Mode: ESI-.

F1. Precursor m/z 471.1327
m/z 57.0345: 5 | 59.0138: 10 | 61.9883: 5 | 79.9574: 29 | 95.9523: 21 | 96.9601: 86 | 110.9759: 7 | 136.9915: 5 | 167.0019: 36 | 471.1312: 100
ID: Formula candidates: C21H27O10S- (score 0.88, explains 93%). The first would be C21H28O10S as [M-H]-. Assuming C21H27O10S-: main product ions: 167.0019 C4H7O5S-, 136.9915 C3H5O4S-, 110.9759 CH3O4S-, 96.9601 HO4S-, 59.0138 C2H3O2-, 57.0345 C3H5O-. CE 27.5.

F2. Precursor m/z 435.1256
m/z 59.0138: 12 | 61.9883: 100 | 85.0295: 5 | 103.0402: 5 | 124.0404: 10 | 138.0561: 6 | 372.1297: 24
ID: Low-mass fragments fit 138.0561 C7H8NO2-, 124.0404 C6H6NO2-, 59.0138 C2H3O2-. CE 27.5.

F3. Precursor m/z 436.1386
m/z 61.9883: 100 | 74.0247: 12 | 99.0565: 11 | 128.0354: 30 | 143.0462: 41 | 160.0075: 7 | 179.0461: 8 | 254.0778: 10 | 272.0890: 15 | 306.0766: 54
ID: Low-mass fragments fit 143.0462 C5H7N2O3-, 128.0354 C5H6NO3-, 99.0565 C4H7N2O-, 74.0247 C2H4NO2-. CE 27.5.

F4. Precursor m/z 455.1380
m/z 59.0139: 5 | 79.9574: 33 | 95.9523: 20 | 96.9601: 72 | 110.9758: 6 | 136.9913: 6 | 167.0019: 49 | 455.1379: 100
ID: Best ion formula, uncertain: C21H27O9S-. Estimated probability 0.51. CE 27.5.
Peak assignments: m/z 455.1379 C21H27O9S- precursor; m/z 167.0019 C4H7O5S-; m/z 136.9913 C3H5O4S-; m/z 110.9758 CH3O4S-; m/z 96.9601 HO4S-; m/z 59.0139 C2H3O2-

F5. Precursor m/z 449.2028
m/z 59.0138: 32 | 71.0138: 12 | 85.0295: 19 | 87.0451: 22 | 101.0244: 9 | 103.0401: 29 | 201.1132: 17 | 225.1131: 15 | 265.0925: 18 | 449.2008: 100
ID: Low-mass fragments fit 103.0401 C4H7O3-, 101.0244 C4H5O3-, 87.0451 C4H7O2-, 85.0295 C4H5O2-, 71.0138 C3H3O2-, 59.0138 C2H3O2-. CE 27.5.

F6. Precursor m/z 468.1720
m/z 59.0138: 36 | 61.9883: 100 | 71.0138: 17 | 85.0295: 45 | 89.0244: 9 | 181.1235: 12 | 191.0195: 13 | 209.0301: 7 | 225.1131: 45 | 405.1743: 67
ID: Best ion formula, uncertain: C18H30NO13-. Estimated probability 0.52. CE 27.5.
Peak assignments: m/z 225.1131 C12H17O4-; m/z 209.0301 C6H9O8-; m/z 191.0195 C6H7O7-; m/z 181.1235 C11H17O2-; m/z 89.0244 C3H5O3-; m/z 85.0295 C4H5O2-; m/z 71.0138 C3H3O2-; m/z 59.0138 C2H3O2-

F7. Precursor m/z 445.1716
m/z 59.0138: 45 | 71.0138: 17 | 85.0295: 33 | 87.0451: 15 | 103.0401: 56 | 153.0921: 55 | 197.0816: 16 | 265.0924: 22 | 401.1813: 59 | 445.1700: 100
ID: Low-mass fragments fit 103.0401 C4H7O3-, 87.0451 C4H7O2-, 85.0295 C4H5O2-, 71.0138 C3H3O2-, 59.0138 C2H3O2-. CE 27.5.

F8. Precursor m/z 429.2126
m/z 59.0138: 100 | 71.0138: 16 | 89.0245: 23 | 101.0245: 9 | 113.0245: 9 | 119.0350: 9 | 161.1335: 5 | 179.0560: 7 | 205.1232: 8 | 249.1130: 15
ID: C21H33O9-; most likely C21H34O9 as [M-H]-. No structure assigned. Estimated probability 0.73. CE 27.5.
Peak assignments: m/z 249.1130 C14H17O4- loss of C7H16O5; m/z 205.1232 C13H17O2-; m/z 179.0560 C6H11O6-; m/z 161.1335 C12H17-; m/z 119.0350 C4H7O4-; m/z 113.0245 C5H5O3-; m/z 101.0245 C4H5O3-; m/z 89.0245 C3H5O3-; m/z 71.0138 C3H3O2-; m/z 59.0138 C2H3O2-

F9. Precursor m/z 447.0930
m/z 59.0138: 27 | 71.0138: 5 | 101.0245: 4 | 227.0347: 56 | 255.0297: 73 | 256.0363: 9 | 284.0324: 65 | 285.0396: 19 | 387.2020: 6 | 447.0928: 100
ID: Likely Kaempferol-3-O-glucoside, O=c1c(OC2OC(CO)C(O)C(O)C2O)c(-c2ccc(O)cc2)oc2cc(O)cc(O)c12 or a close isomer (C21H20O11, [M-H]-). Class: Flavonoids. Estimated probability 0.85. CE 27.5.
Structure candidates for C21H20O11 [M-H]-, most likely first: Kaempferol-3-O-glucoside, O=c1c(OC2OC(CO)C(O)C(O)C2O)c(-c2ccc(O)cc2)oc2cc(O)cc(O)c12 (0.85); something else (0.15)
Peak assignments: m/z 447.0928 C21H19O11- precursor; m/z 284.0324 C15H8O6-•; m/z 227.0347 C13H7O4-; m/z 101.0245 C4H5O3-; m/z 71.0138 C3H3O2-; m/z 59.0138 C2H3O2-

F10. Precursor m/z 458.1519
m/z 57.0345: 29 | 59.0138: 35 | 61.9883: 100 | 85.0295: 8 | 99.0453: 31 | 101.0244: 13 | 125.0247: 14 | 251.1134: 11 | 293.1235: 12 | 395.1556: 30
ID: Best ion formula, uncertain: C16H28NO14-. Estimated probability 0.83. CE 27.5.
Peak assignments: m/z 251.1134 C10H19O7-; m/z 125.0247 C6H5O3-; m/z 101.0244 C4H5O3-; m/z 99.0453 C5H7O2-; m/z 85.0295 C4H5O2-; m/z 59.0138 C2H3O2-; m/z 57.0345 C3H5O-

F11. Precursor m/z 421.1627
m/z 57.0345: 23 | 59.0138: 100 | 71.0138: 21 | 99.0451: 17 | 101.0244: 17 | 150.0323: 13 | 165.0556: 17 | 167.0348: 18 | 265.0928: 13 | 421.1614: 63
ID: Low-mass fragments fit 101.0244 C4H5O3-, 99.0451 C5H7O2-, 71.0138 C3H3O2-, 59.0138 C2H3O2-, 57.0345 C3H5O-. CE 27.5.

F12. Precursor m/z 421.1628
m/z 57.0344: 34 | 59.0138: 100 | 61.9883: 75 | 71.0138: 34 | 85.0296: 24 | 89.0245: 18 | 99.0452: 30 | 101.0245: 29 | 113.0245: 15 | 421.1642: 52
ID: Low-mass fragments fit 113.0245 C5H5O3-, 101.0245 C4H5O3-, 99.0452 C5H7O2-, 89.0245 C3H5O3-, 85.0296 C4H5O2-, 71.0138 C3H3O2-, 59.0138 C2H3O2-, 57.0344 C3H5O-. Possible markers: 113.0245 (hexuronic acid or hexose fragment), 89.0245 (lactate). CE 27.5.

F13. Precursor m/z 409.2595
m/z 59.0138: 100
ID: Best ion formula, uncertain: C23H37O6-. Estimated probability 0.87. CE 27.5.
Peak assignments: m/z 59.0138 C2H3O2-

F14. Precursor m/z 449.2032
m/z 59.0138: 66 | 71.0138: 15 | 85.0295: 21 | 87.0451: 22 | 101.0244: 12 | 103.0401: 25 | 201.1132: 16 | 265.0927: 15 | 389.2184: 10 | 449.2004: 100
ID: Low-mass fragments fit 103.0401 C4H7O3-, 101.0244 C4H5O3-, 87.0451 C4H7O2-, 85.0295 C4H5O2-, 71.0138 C3H3O2-, 59.0138 C2H3O2-. CE 27.5.

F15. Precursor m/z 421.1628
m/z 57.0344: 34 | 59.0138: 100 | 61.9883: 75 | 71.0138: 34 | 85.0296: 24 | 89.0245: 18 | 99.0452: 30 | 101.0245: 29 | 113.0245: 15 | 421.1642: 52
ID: Low-mass fragments fit 113.0245 C5H5O3-, 101.0245 C4H5O3-, 99.0452 C5H7O2-, 89.0245 C3H5O3-, 85.0296 C4H5O2-, 71.0138 C3H3O2-, 59.0138 C2H3O2-, 57.0344 C3H5O-. Possible markers: 113.0245 (hexuronic acid or hexose fragment), 89.0245 (lactate). CE 27.5.

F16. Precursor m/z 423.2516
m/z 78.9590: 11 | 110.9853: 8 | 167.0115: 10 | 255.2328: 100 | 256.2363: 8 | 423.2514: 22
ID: Tentatively CCCCCCCCCCCCCCCC(=O)OCC(O)COP(=O)(O)OC or a related isomer (C20H41O7P, [M-H]-). Class: Glycerophospholipids. Estimated probability 0.56. CE 27.5.
Structure candidates for C20H41O7P [M-H]-, most likely first: CCCCCCCCCCCCCCCC(=O)OCC(O)COP(=O)(O)OC (0.56); CCCCCCCCCCCCCCCC(=O)OC(CO)COP(=O)(O)OC (in silico) (0.04); (2-methoxy-3-phosphonooxypropyl) hexadecanoate, CCCCCCCCCCCCCCCC(=O)OCC(COP(=O)(O)O)OC (0.04); something else (0.36)
Peak assignments: m/z 423.2514 C20H40O7P- precursor; m/z 255.2328 C16H31O2- loss of C4H9O5P; m/z 167.0115 C4H8O5P-; m/z 110.9853 CH4O4P-; m/z 78.9590 O3P-

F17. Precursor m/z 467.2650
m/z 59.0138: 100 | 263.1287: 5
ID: Best ion formula, uncertain: C25H39O8-. Estimated probability 0.57. CE 27.5.
Peak assignments: m/z 263.1287 C15H19O4-; m/z 59.0138 C2H3O2-

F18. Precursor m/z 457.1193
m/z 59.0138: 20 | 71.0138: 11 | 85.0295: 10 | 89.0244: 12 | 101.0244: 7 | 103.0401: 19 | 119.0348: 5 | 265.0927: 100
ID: Low-mass fragments fit 103.0401 C4H7O3-, 101.0244 C4H5O3-, 89.0244 C3H5O3-, 85.0295 C4H5O2-, 71.0138 C3H3O2-, 59.0138 C2H3O2-. CE 27.5.

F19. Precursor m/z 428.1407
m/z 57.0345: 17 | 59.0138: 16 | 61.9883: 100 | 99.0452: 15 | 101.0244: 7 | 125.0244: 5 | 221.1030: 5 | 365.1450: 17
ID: Low-mass fragments fit 125.0244 C6H5O3-, 101.0244 C4H5O3-, 99.0452 C5H7O2-, 59.0138 C2H3O2-, 57.0345 C3H5O-. CE 27.5.

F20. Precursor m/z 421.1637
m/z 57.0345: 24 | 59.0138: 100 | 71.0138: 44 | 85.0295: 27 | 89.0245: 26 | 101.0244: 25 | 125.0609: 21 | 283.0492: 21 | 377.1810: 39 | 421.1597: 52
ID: Low-mass fragments fit 125.0609 C7H9O2-, 101.0244 C4H5O3-, 89.0245 C3H5O3-, 85.0295 C4H5O2-, 71.0138 C3H3O2-, 59.0138 C2H3O2-, 57.0345 C3H5O-. Possible markers: 89.0245 (lactate). CE 27.5.

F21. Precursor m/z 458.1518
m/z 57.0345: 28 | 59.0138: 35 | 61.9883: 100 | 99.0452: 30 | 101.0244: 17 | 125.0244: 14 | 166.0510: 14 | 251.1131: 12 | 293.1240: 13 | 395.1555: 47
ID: Best ion formula, uncertain: C16H28NO14-. Estimated probability 0.83. CE 27.5.
Peak assignments: m/z 166.0510 C8H8NO3-; m/z 125.0244 C6H5O3-; m/z 101.0244 C4H5O3-; m/z 99.0452 C5H7O2-; m/z 59.0138 C2H3O2-; m/z 57.0345 C3H5O-

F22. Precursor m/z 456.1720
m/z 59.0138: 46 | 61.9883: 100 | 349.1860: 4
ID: Formula candidates: C21H32NO6P2- (score 0.11, explains 97%). Low-mass fragments fit 59.0138 C2H3O2-. CE 27.5.

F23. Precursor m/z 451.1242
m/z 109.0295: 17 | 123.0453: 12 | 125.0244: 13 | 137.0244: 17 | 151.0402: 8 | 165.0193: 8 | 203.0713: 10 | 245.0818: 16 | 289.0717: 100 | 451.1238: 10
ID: Tentatively Catechin 7-O-glucopyranoside, OCC1OC(Oc2cc(O)c3c(c2)OC(c2ccc(O)c(O)c2)C(O)C3)C(O)C(O)C1O or a related isomer (C21H24O11, [M-H]-). Class: Flavonoids. Estimated probability 0.52. CE 27.5.
Structure candidates for C21H24O11 [M-H]-, most likely first: Catechin 7-O-glucopyranoside, OCC1OC(Oc2cc(O)c3c(c2)OC(c2ccc(O)c(O)c2)C(O)C3)C(O)C(O)C1O (0.38); Catechin-5-O-glucoside, OCC1OC(Oc2cc(O)cc3c2CC(O)C(c2ccc(O)c(O)c2)O3)C(O)C(O)C1O (0.14); something else (0.48)
Peak assignments: m/z 451.1238 C21H23O11- precursor; m/z 289.0717 C15H13O6- loss of C6H10O5; m/z 245.0818 C14H13O4-; m/z 203.0713 C12H11O3-; m/z 165.0193 C8H5O4-; m/z 151.0402 C8H7O3-; m/z 137.0244 C7H5O3-; m/z 125.0244 C6H5O3-; m/z 123.0453 C7H7O2-; m/z 109.0295 C6H5O2-

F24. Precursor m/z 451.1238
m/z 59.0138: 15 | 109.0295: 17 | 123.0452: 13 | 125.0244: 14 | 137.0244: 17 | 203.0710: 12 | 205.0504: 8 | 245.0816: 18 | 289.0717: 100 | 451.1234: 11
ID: Tentatively Catechin 7-O-glucopyranoside, OCC1OC(Oc2cc(O)c3c(c2)OC(c2ccc(O)c(O)c2)C(O)C3)C(O)C(O)C1O or a related isomer (C21H24O11, [M-H]-). Class: Flavonoids. Estimated probability 0.52. CE 27.5.
Structure candidates for C21H24O11 [M-H]-, most likely first: Catechin 7-O-glucopyranoside, OCC1OC(Oc2cc(O)c3c(c2)OC(c2ccc(O)c(O)c2)C(O)C3)C(O)C(O)C1O (0.38); Catechin-5-O-glucoside, OCC1OC(Oc2cc(O)cc3c2CC(O)C(c2ccc(O)c(O)c2)O3)C(O)C(O)C1O (0.14); something else (0.48)
Peak assignments: m/z 451.1234 C21H23O11- precursor; m/z 289.0717 C15H13O6- loss of C6H10O5; m/z 245.0816 C14H13O4-; m/z 205.0504 C11H9O4-; m/z 203.0710 C12H11O3-; m/z 137.0244 C7H5O3-; m/z 125.0244 C6H5O3-; m/z 123.0452 C7H7O2-; m/z 109.0295 C6H5O2-; m/z 59.0138 C2H3O2-

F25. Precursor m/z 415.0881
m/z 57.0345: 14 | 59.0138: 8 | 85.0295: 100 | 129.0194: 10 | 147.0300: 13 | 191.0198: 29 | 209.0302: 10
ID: Tentatively 2-O-sinapoyl-glucaric acid, COc1cc(C=CC(=O)OC(C(=O)O)C(O)C(O)C(O)C(=O)O)cc(OC)c1O (C17H20O12, [M-H]-). Class: Organooxygen compounds. Estimated probability 0.68. CE 27.5.
Structure candidates for C17H20O12 [M-H]-, most likely first: 2-O-sinapoyl-glucaric acid, COc1cc(C=CC(=O)OC(C(=O)O)C(O)C(O)C(O)C(=O)O)cc(OC)c1O (0.68); something else (0.32)
Peak assignments: m/z 209.0302 C6H9O8-; m/z 191.0198 C6H7O7-; m/z 147.0300 C5H7O5-; m/z 129.0194 C5H5O4-; m/z 85.0295 C4H5O2-; m/z 59.0138 C2H3O2-; m/z 57.0345 C3H5O-

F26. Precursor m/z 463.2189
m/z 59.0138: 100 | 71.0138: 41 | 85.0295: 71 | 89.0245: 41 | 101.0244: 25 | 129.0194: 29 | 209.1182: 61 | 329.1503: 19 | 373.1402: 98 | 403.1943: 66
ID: Low-mass fragments fit 101.0244 C4H5O3-, 89.0245 C3H5O3-, 85.0295 C4H5O2-, 71.0138 C3H3O2-, 59.0138 C2H3O2-. Possible markers: 89.0245 (lactate). CE 27.5.

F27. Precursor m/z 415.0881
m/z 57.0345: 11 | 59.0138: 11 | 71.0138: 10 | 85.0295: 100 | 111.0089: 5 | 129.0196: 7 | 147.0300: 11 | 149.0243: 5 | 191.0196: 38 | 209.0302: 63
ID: Tentatively 2-O-sinapoyl-glucaric acid, COc1cc(C=CC(=O)OC(C(=O)O)C(O)C(O)C(O)C(=O)O)cc(OC)c1O (C17H20O12, [M-H]-). Class: Organooxygen compounds. Estimated probability 0.68. CE 27.5.
Structure candidates for C17H20O12 [M-H]-, most likely first: 2-O-sinapoyl-glucaric acid, COc1cc(C=CC(=O)OC(C(=O)O)C(O)C(O)C(O)C(=O)O)cc(OC)c1O (0.68); something else (0.32)
Peak assignments: m/z 209.0302 C6H9O8-; m/z 191.0196 C6H7O7-; m/z 149.0243 C8H5O3-; m/z 147.0300 C5H7O5-; m/z 129.0196 C5H5O4-; m/z 111.0089 C5H3O3-; m/z 85.0295 C4H5O2-; m/z 71.0138 C3H3O2-; m/z 59.0138 C2H3O2-; m/z 57.0345 C3H5O-

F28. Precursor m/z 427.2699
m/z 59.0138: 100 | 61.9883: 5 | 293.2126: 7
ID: Best ion formula, uncertain: C23H39O7-. Estimated probability 0.67. CE 27.5.
Peak assignments: m/z 293.2126 C18H29O3- loss of C5H10O4; m/z 59.0138 C2H3O2-

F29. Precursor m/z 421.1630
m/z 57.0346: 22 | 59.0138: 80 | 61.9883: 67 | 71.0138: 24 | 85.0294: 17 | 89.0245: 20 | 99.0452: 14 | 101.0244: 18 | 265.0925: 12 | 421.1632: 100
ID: Low-mass fragments fit 101.0244 C4H5O3-, 99.0452 C5H7O2-, 89.0245 C3H5O3-, 85.0294 C4H5O2-, 71.0138 C3H3O2-, 59.0138 C2H3O2-, 57.0346 C3H5O-. Possible markers: 89.0245 (lactate). CE 27.5.

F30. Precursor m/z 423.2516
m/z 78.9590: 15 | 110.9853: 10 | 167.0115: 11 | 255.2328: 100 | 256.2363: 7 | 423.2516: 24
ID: Tentatively CCCCCCCCCCCCCCCC(=O)OCC(O)COP(=O)(O)OC or a related isomer (C20H41O7P, [M-H]-). Class: Glycerophospholipids. Estimated probability 0.56. CE 27.5.
Structure candidates for C20H41O7P [M-H]-, most likely first: CCCCCCCCCCCCCCCC(=O)OCC(O)COP(=O)(O)OC (0.56); CCCCCCCCCCCCCCCC(=O)OC(CO)COP(=O)(O)OC (in silico) (0.04); (2-methoxy-3-phosphonooxypropyl) hexadecanoate, CCCCCCCCCCCCCCCC(=O)OCC(COP(=O)(O)O)OC (0.04); something else (0.36)
Peak assignments: m/z 423.2516 C20H40O7P- precursor; m/z 255.2328 C16H31O2- loss of C4H9O5P; m/z 167.0115 C4H8O5P-; m/z 110.9853 CH4O4P-; m/z 78.9590 O3P-

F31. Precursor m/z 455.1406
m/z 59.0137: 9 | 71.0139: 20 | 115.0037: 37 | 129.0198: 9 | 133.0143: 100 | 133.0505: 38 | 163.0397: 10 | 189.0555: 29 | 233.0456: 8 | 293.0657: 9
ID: Low-mass fragments fit 129.0198 C5H5O4-, 115.0037 C4H3O4-, 71.0139 C3H3O2-, 59.0137 C2H3O2-. CE 27.5.

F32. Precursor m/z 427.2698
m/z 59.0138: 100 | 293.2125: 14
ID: Best ion formula, uncertain: C23H39O7-. Estimated probability 0.67. CE 27.5.
Peak assignments: m/z 293.2125 C18H29O3- loss of C5H10O4; m/z 59.0138 C2H3O2-

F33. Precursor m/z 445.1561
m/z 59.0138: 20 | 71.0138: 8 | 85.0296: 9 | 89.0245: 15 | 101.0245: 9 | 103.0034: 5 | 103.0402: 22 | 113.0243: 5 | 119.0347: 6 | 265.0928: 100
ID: Best ion formula, uncertain: C16H29O14-. Estimated probability 0.81. CE 27.5.
Peak assignments: m/z 265.0928 C10H17O8- loss of C6H12O6; m/z 119.0347 C4H7O4-; m/z 113.0243 C5H5O3-; m/z 103.0402 C4H7O3-; m/z 103.0034 C3H3O4-; m/z 101.0245 C4H5O3-; m/z 89.0245 C3H5O3-; m/z 85.0296 C4H5O2-; m/z 71.0138 C3H3O2-; m/z 59.0138 C2H3O2-

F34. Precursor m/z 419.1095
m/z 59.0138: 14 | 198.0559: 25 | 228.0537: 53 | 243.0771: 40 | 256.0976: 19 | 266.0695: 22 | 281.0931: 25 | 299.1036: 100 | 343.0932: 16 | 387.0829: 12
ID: Mass differences fit C6H8O6 to 243.0771. Low-mass fragments fit 59.0138 C2H3O2-. CE 27.5.

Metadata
Organism listed for the study: Melia azedarach
Instrument: Q Exactive
Study: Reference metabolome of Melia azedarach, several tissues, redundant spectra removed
